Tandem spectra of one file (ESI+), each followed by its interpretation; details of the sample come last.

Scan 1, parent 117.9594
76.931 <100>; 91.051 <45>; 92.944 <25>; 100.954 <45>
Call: Reads as inorganic or metal-containing ion. It comes off at 379 s.

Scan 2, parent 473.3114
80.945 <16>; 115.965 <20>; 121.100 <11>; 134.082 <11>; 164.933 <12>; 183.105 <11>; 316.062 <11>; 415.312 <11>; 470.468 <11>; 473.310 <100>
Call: Low-mass fragments fit 134.082 C5H12NO3+, 121.100 C9H13+. No formula scored well. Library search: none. It comes off at 393 s.

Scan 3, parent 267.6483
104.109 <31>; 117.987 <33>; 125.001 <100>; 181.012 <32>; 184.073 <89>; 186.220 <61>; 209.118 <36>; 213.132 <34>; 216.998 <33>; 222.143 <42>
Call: No formula scored well. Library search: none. It comes off at 368 s.

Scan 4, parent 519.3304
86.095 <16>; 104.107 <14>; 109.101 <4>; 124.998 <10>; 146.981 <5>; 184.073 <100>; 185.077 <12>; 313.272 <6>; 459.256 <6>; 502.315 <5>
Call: Tentative composition C26H49NO7P+. What was isolated is the M+1 isotope of that ion. It comes off at 369 s.

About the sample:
Sample origin: Lactobacillus gasseri
Instrument: maXis
Extract: methanol
Strain: Lactobacillus gasseri EX336960VC01
Medium: fecal culture medium with bile salts
Material: bacterial culture
Method: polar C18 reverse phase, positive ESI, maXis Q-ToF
Time: 72 h anaerobic incubation
Title: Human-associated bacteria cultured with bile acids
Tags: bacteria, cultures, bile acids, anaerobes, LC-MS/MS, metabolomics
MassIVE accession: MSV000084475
